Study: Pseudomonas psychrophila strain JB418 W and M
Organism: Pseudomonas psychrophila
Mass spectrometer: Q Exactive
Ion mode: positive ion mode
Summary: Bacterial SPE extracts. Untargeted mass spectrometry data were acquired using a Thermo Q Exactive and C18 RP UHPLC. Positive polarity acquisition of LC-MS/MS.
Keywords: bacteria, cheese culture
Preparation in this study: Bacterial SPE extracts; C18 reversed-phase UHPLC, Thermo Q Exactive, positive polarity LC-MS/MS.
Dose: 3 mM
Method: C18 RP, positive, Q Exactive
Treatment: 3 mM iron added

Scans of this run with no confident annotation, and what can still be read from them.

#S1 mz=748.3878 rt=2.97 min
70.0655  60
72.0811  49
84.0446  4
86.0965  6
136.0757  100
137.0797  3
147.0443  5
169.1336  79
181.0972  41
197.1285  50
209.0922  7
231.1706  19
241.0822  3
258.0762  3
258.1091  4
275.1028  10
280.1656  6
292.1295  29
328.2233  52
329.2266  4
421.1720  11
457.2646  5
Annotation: Tentatively CC(C)CC(NC(=O)C(NC(=O)C1CCCN1C(=O)C(CCC(=O)O)NC(=O)C(CCC(N)=O)NC(=O)C(N)Cc1ccc(O)cc1)C(C)C)C(=O)O or a related isomer (C35H53N7O11, [M+H]+). Likely class: Carboxylic acids and derivatives. Confidence 0.54.
Ranked candidates for C35H53N7O11 [M+H]+: CC(C)CC(NC(=O)C(NC(=O)C1CCCN1C(=O)C(CCC(=O)O)NC(=O)C(CCC(N)=O)NC(=O)C(N)Cc1ccc(O)cc1)C(C)C)C(=O)O (54%); other (46%)
Peaks: 70.0655 C4H8N+; 72.0811 C4H10N+; 86.0965 C5H12N+; 136.0757 C8H10NO+; 147.0443 C9H7O2+; 169.1336 C9H17N2O+; 181.0972 C9H13N2O2+; 197.1285 C10H17N2O2+; 209.0922 C10H13N2O3+; 231.1706 C11H23N2O3+; 275.1028 C14H15N2O4+; 280.1656 C14H22N3O3+; 292.1295 C14H18N3O4+; 328.2233 C16H30N3O4+; 421.1720 C19H25N4O7+

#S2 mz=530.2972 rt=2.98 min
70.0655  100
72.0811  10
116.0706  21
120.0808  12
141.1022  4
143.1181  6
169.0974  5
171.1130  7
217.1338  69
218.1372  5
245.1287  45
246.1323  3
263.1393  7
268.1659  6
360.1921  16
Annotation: C27H40N5O6+; most likely C27H39N5O6 as [M+H]+. No structure assigned. Confidence 0.89.
Ranked candidates for C27H39N5O6 [M+H]+: CC(NC(=O)C(N)C(C)C)C(=O)N1CCCC1C(=O)NC(Cc1ccccc1)C(=O)N1CCCC1C(=O)O (30%); other (70%)
Peaks: 70.0655 C4H8N+; 72.0811 C4H10N+; 116.0706 C5H10NO2+; 120.0808 C8H10N+; 143.1181 C7H15N2O+; 169.0974 C8H13N2O2+; 171.1130 C8H15N2O2+; 217.1338 C13H17N2O+; 245.1287 C14H17N2O2+; 263.1393 C14H19N2O3+; 268.1659 C13H22N3O3+; 360.1921 C19H26N3O4+

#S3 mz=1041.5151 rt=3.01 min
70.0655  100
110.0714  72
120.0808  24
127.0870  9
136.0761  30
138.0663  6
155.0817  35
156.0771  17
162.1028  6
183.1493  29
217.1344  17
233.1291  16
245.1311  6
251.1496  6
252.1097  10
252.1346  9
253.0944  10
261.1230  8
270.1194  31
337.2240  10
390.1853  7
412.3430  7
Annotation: Tentatively CCC(C)C(NC(=O)C1CCCN1C(=O)CNC(=O)C1CCCN1C(=O)C(Cc1ccccc1)NC(=O)C1CCCN1C(=O)C(N)Cc1ccc(O)cc1)C(=O)NC(Cc1cnc[nH]1)C(=O)NC(CC(N)=O)C(=O)O or a related isomer (C51H68N12O12, [M+H]+). Likely class: Carboxylic acids and derivatives. Confidence 0.51.
Ranked candidates for C51H68N12O12 [M+H]+: CCC(C)C(NC(=O)C1CCCN1C(=O)CNC(=O)C1CCCN1C(=O)C(Cc1ccccc1)NC(=O)C1CCCN1C(=O)C(N)Cc1ccc(O)cc1)C(=O)NC(Cc1cnc[nH]1)C(=O)NC(CC(N)=O)C(=O)O (11%); other (89%)
Peaks: 70.0655 C4H8N+; 110.0714 C5H8N3+; 120.0808 C8H10N+; 127.0870 C6H11N2O+; 136.0761 C8H10NO+; 138.0663 C6H8N3O+; 155.0817 C7H11N2O2+; 156.0771 C6H10N3O2+; 162.1028 C9H12N3+; 183.1493 C10H19N2O+; 217.1344 C13H17N2O+; 233.1291 C13H17N2O2+; 252.1097 C10H14N5O3+; 252.1346 C12H18N3O3+; 253.0944 C11H9N8+; 261.1230 C14H17N2O3+; 337.2240 C17H29N4O3+

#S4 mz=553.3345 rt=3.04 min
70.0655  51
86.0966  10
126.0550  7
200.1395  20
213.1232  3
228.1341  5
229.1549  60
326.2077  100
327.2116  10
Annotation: Tentatively CCC(C)C(NC(=O)C(N)CC(N)=O)C(=O)N1CCCC1C(=O)N1CCCC1C(=O)NC(CC(C)C)C(=O)O or a related isomer (C26H44N6O7, [M+H]+). Likely class: Polypeptides. Confidence 0.53.
Ranked candidates for C26H44N6O7 [M+H]+: CCC(C)C(NC(=O)C(N)CC(N)=O)C(=O)N1CCCC1C(=O)N1CCCC1C(=O)NC(CC(C)C)C(=O)O (30%); CCC(C)C(NC(=O)C1CCCN1C(=O)C1CCCN1C(=O)C(NC(=O)C(N)CC(N)=O)C(C)CC)C(=O)O (in silico) (10%); other (60%)
Peaks: 70.0655 C4H8N+; 86.0966 C5H12N+; 126.0550 C6H8NO2+; 200.1395 C9H18N3O2+; 228.1341 C10H18N3O3+; 229.1549 C11H21N2O3+; 326.2077 C16H28N3O4+

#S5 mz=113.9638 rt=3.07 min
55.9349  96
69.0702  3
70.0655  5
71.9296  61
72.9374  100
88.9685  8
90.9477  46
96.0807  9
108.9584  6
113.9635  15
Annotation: Reads as inorganic or metal-containing ion. Confidence 0.80.

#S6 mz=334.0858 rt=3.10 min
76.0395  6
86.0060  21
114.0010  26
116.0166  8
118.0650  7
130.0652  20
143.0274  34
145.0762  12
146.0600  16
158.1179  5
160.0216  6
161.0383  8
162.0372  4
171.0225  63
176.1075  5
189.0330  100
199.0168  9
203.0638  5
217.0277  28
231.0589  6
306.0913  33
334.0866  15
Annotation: C15H16N3O4S+; most likely C15H15N3O4S as [M+H]+. No structure assigned. Likely class: Carboxylic acids and derivatives. Confidence 0.88.
Ranked candidates for C15H15N3O4S [M+H]+: O=C(O)CNC(=O)C1CSC(c2c[nH]c3ccccc23)C(=O)N1 (in silico) (15%); O=CN1C(C(=O)NCC(=O)O)CSC1c1c[nH]c2ccccc12 (in silico) (3%); other (82%)
Peaks: 76.0395 C2H6NO2+; 86.0060 C3H4NS+; 114.0010 C4H4NOS+; 116.0166 C4H6NOS+; 118.0650 C8H8N+; 130.0652 C9H8N+; 143.0274 C5H7N2OS+; 145.0762 C9H9N2+; 146.0600 C9H8NO+; 160.0216 C9H6NS+; 162.0372 C9H8NS+; 176.1075 C11H14NO+; 199.0168 C7H7N2O3S+; 203.0638 C11H11N2S+; 217.0277 C7H9N2O4S+; 231.0589 C12H11N2OS+; 306.0913 C14H16N3O3S+ (CO lost); 334.0866 precursor

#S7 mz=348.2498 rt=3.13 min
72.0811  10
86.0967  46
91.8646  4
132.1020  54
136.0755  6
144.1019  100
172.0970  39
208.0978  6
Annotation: Ion formula probably C16H34N3O5+. A better scan would help confirm this. Confidence 0.68.
Peaks: 72.0811 C4H10N+; 86.0967 C5H12N+; 132.1020 C6H14NO2+; 136.0755 C8H10NO+; 144.1019 C7H14NO2+; 172.0970 C8H14NO3+

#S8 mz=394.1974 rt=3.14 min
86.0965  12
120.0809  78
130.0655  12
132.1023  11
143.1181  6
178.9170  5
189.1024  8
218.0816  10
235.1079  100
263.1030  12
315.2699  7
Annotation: C19H28N3O6+; most likely C19H27N3O6 as [M+H]+. No structure assigned. Likely class: Polypeptides. Confidence 0.97.
Ranked candidates for C19H27N3O6 [M+H]+: Asp-Phe-Leu, CC(C)CC(NC(=O)C(Cc1ccccc1)NC(=O)C(N)CC(=O)O)C(=O)O (30%); Asp-Phe-Ile, CCC(C)C(NC(=O)C(Cc1ccccc1)NC(=O)C(N)CC(=O)O)C(=O)O (18%); other (52%)
Peaks: 86.0965 C5H12N+; 120.0809 C8H10N+; 130.0655 C9H8N+; 132.1023 C6H14NO2+; 143.1181 C7H15N2O+; 189.1024 C11H13N2O+; 218.0816 C12H12NO3+; 235.1079 C12H15N2O3+; 263.1030 C13H15N2O4+
